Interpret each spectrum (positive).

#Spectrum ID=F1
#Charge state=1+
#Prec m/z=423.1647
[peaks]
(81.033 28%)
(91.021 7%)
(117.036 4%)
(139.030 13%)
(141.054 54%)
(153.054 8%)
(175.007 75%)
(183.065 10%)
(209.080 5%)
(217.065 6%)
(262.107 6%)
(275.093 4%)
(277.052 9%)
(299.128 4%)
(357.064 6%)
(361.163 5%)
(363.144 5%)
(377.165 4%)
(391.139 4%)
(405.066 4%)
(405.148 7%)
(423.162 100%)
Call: Best ion formula, uncertain: C21H27O9+. Elutes at 320 s.
Peak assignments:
  81.033 C5H5O+
  141.054 C7H9O3+
  153.054 C8H9O3+
  175.007 C2H7O9+
  183.065 C9H11O4+
  209.080 C11H13O4+
  361.163 C20H25O6+ (loss of CH2O3)
  423.162 precursor

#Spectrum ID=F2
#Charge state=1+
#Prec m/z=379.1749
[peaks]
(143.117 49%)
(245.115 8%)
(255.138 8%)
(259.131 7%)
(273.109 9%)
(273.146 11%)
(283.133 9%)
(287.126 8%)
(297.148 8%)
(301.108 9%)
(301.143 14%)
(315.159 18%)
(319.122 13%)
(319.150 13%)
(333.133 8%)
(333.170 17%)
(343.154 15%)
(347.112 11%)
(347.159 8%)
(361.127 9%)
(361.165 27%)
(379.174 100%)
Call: Neutral losses: CH2O2 + H2O to 315.159. Small ions: 143.117 C7H15N2O+. Elutes at 321 s.

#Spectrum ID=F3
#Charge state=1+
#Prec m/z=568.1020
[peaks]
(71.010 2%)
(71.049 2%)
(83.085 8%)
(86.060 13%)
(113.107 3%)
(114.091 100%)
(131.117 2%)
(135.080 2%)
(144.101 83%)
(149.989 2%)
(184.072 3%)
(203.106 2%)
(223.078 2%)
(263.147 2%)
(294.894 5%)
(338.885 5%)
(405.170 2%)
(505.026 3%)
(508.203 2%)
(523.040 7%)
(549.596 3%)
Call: Small ions: 144.101 C7H14NO2+, 114.091 C6H12NO+, 86.060 C4H8NO+, 83.085 C6H11+. Elutes at 330 s.

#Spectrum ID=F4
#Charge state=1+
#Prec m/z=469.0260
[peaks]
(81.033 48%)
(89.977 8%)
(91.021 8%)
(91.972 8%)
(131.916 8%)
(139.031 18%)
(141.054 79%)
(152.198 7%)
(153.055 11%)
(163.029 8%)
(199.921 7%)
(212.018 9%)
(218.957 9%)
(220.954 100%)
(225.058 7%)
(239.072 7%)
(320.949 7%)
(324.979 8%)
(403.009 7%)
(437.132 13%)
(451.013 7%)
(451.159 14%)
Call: Small ions: 141.054 C7H9O3+, 81.033 C5H5O+. Elutes at 330 s.

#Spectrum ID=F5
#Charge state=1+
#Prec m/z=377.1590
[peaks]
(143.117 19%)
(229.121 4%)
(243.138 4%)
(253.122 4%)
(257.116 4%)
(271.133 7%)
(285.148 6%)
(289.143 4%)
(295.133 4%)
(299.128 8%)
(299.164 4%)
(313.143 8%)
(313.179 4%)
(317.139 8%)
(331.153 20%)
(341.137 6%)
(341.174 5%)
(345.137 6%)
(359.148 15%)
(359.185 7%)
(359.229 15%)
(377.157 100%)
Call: Ion C20H25O7+, likely [M+H]+ of C20H24O7; structure open. Elutes at 333 s.
Peak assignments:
  229.121 C15H17O2+
  243.138 C16H19O2+
  257.116 C16H17O3+
  285.148 C18H21O3+ (loss of C2H4O4)
  289.143 C17H21O4+ (loss of C3H4O3)
  295.133 C19H19O3+ (loss of CH6O4)
  299.164 C19H23O3+ (loss of CH2O4)
  313.143 C19H21O4+ (loss of CH2O2 + H2O)
  331.153 C19H23O5+ (loss of CH2O2)
  341.137 C20H21O5+ (loss of 2 H2O)
  359.148 C20H23O6+ (loss of H2O)
  377.157 precursor

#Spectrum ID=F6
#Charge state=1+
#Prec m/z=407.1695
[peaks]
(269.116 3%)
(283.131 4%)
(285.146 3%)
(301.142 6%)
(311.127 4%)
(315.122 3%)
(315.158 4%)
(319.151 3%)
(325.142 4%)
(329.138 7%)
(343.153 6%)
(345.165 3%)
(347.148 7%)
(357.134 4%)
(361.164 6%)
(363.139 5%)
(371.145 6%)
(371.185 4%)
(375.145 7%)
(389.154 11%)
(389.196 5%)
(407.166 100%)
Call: Neutral losses: CH2O2 + H2O to 343.153. Elutes at 334 s.

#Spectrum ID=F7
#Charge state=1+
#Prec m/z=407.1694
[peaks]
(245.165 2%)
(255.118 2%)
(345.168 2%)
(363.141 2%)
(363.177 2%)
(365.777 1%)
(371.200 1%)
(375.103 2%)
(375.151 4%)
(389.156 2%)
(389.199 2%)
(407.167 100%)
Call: The ion is C21H27O8+. A better scan would help confirm this. Elutes at 335 s.

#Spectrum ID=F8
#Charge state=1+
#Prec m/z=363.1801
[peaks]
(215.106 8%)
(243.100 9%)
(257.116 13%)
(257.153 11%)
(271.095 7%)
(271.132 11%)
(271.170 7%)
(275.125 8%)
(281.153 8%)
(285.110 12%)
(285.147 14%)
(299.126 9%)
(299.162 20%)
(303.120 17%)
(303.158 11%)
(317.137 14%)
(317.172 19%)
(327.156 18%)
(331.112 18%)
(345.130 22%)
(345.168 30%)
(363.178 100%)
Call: Ion C20H27O6+, likely [M+H]+ of C20H26O6; structure open. Elutes at 340 s.
Peak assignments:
  215.106 C14H15O2+
  243.100 C15H15O3+
  257.116 C16H17O3+
  257.153 C17H21O2+
  271.132 C17H19O3+ (loss of C3H8O3)
  281.153 C19H21O2+ (loss of CH6O4)
  285.110 C17H17O4+ (loss of C3H10O2)
  285.147 C18H21O3+ (loss of C2H6O3)
  299.126 C18H19O4+ (loss of C2H8O2)
  303.120 C17H19O5+ (loss of C3H8O)
  303.158 C18H23O4+ (loss of C2H4O2)
  317.137 C18H21O5+ (loss of C2H6O)
  317.172 C19H25O4+ (loss of CH2O2)
  327.156 C20H23O4+ (loss of 2 H2O)
  345.168 C20H25O5+ (loss of H2O)
  363.178 precursor

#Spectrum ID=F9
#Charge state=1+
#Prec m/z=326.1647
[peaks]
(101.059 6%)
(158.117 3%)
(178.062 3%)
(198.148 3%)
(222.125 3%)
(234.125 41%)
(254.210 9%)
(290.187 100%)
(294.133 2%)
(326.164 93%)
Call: Neutral losses: HCl to 290.187. Small ions: 101.059 C5H9O2+. Elutes at 345 s.

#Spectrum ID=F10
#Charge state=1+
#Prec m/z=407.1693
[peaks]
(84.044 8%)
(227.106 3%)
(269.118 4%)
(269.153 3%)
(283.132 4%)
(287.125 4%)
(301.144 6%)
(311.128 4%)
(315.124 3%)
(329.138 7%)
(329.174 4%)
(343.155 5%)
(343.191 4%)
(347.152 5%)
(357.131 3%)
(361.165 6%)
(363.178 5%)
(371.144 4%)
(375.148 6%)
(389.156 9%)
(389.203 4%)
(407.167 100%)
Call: The ion is C21H27O8+. A better scan would help confirm this. Elutes at 347 s.

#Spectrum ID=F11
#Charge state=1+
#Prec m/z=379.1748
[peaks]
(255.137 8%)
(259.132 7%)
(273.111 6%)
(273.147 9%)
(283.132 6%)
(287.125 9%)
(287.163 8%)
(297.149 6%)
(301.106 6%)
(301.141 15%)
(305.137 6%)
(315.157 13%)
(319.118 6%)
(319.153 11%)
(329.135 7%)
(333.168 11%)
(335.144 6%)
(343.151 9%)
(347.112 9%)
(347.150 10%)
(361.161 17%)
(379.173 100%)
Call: Ion C20H27O7+, likely [M+H]+ of C20H26O7; structure open. Elutes at 349 s.
Peak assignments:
  255.137 C17H19O2+
  259.132 C16H19O3+
  273.111 C16H17O4+
  273.147 C17H21O3+
  283.132 C18H19O3+ (loss of C2H8O4)
  287.163 C18H23O3+ (loss of C2H4O4)
  301.106 C17H17O5+ (loss of C3H10O2)
  301.141 C18H21O4+ (loss of C2H6O3)
  305.137 C17H21O5+ (loss of C3H6O2)
  315.157 C19H23O4+ (loss of CH2O2 + H2O)
  319.153 C18H23O5+ (loss of C2H4O2)
  333.168 C19H25O5+ (loss of CH2O2)
  343.151 C20H23O5+ (loss of 2 H2O)
  379.173 precursor

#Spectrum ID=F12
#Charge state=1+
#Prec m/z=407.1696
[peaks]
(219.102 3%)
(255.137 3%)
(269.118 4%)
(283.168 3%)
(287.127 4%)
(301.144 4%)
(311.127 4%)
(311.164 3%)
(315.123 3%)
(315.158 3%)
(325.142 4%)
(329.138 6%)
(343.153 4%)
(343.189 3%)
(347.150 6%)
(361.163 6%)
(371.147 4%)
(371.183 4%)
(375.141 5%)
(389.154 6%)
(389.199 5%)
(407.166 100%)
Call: Ion C21H27O8+, likely [M+H]+ of C21H26O8; structure open. Elutes at 358 s.
Peak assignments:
  219.102 C13H15O3+
  255.137 C17H19O2+
  283.168 C19H23O2+
  287.127 C17H19O4+
  311.127 C19H19O4+ (loss of C2H8O4)
  311.164 C20H23O3+ (loss of CH4O5)
  315.158 C19H23O4+ (loss of C2H4O4)
  325.142 C20H21O4+ (loss of CH6O4)
  343.153 C20H23O5+ (loss of CH2O2 + H2O)
  361.163 C20H25O6+ (loss of CH2O2)
  371.147 C21H23O6+ (loss of 2 H2O)
  407.166 precursor

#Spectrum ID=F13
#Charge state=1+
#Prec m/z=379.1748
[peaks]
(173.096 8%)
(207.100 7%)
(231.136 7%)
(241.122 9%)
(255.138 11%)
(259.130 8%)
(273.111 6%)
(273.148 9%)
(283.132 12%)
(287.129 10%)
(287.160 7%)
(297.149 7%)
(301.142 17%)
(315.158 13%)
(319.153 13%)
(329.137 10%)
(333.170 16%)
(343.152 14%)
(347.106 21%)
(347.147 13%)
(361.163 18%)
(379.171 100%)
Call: Neutral losses: H2O to 361.163, CH4O to 347.147, 2 H2O to 343.152, C2H4O2 to 319.153. Elutes at 368 s.

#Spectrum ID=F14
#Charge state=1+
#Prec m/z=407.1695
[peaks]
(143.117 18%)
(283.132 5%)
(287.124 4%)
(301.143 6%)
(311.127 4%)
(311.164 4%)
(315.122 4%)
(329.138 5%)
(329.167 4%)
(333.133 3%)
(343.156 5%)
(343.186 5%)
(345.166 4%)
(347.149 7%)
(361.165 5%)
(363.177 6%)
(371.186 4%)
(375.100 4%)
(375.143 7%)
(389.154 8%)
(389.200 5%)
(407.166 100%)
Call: The ion is C21H27O8+. A better scan would help confirm this. Elutes at 371 s.

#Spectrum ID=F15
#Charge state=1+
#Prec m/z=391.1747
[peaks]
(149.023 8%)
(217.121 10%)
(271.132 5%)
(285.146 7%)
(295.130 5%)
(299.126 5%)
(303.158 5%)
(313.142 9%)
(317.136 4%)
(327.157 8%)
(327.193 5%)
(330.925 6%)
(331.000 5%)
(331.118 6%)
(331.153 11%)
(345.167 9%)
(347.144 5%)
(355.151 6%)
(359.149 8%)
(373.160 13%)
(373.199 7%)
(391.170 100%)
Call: Neutral losses: CH2O2 to 345.167, C2H4O2 to 331.153, CH2O2 + H2O to 327.157. Elutes at 374 s.

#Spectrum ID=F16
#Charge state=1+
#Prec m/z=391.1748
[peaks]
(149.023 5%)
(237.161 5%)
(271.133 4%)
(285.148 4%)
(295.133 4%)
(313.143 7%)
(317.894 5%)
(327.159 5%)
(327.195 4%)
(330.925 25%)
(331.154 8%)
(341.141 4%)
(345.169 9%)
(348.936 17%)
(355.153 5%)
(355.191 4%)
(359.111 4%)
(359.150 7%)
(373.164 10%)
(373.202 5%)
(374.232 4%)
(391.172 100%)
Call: Ion C21H27O7+, likely [M+H]+ of C21H26O7; structure open. Elutes at 375 s.

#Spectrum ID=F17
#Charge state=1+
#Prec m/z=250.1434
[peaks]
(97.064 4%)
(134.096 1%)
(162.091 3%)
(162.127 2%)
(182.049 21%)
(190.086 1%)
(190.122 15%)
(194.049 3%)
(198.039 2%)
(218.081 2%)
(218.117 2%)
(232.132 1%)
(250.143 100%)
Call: The ion is C14H20NO3+. Elutes at 377 s.

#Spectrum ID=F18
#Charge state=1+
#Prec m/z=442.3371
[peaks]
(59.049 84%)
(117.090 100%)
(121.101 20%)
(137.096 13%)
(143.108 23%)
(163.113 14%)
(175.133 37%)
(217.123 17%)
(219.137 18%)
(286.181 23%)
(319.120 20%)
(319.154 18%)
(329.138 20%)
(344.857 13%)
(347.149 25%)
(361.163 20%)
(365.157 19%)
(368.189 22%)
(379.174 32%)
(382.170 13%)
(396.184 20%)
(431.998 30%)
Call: Likely PPG (7), CC(O)COC(C)COC(C)COC(C)COC(C)COC(C)COC(C)CO or a close isomer (C21H44O8, [M+NH4]+). Elutes at 391 s.

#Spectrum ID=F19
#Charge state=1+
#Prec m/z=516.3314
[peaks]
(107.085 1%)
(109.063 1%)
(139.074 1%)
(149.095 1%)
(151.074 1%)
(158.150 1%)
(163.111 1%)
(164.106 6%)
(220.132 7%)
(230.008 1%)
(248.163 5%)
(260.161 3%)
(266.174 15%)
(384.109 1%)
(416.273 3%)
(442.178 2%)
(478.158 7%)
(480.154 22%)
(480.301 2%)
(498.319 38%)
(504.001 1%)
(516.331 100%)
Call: Best ion formula, uncertain: C30H46NO6+. Elutes at 391 s.
Peak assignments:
  164.106 C10H14NO+
  220.132 C13H18NO2+
  248.163 C15H22NO2+
  266.174 C15H24NO3+
  498.319 C30H44NO5+ (loss of H2O)
  516.331 precursor

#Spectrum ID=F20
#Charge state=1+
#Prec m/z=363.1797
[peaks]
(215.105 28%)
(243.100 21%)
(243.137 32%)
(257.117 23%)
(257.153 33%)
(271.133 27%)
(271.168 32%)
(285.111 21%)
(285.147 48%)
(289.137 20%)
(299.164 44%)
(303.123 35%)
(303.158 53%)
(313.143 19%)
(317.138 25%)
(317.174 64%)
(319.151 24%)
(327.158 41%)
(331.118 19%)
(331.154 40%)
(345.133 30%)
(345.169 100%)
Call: Neutral losses: H2O to 345.169, CH2O2 to 317.174, C2H4O2 to 303.158, CH2O2 + H2O to 299.164. Elutes at 392 s.

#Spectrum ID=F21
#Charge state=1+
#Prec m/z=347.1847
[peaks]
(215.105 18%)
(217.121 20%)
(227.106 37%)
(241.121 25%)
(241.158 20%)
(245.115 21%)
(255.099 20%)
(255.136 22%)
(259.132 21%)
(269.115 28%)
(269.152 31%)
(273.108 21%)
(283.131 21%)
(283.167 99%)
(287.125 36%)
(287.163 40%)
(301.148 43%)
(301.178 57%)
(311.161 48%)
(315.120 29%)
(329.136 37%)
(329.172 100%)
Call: Neutral losses: H2O to 329.172, CH2O2 to 301.178, C2H4O2 to 287.163, CH2O2 + H2O to 283.167. Elutes at 392 s.

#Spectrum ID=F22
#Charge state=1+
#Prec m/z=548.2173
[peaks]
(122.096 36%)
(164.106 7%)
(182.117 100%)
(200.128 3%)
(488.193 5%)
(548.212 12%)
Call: Tentative formulas, best first: C24H40NO9P2+ 0.70. If right, neutral C24H39NO9P2, [M+H]+. Assuming C24H40NO9P2+: main product ions: 488.193 C22H36NO7P2+, 182.117 C10H16NO2+, 164.106 C10H14NO+, 122.096 C8H12N+. Elutes at 401 s.

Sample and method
Source given for the study: environmental samples
Mass spectrometer: LTQ Orbitrap Elite
Preparation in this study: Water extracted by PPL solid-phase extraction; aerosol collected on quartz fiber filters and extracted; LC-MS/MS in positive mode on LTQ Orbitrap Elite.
This injection: latitude and longitude as deposited: 32.63 N, 117.14 W; extract: PPL solid-phase extraction; setting: surf zone; method: LC-MS/MS positive mode, LTQ Orbitrap Elite; material: seawater or river water
Data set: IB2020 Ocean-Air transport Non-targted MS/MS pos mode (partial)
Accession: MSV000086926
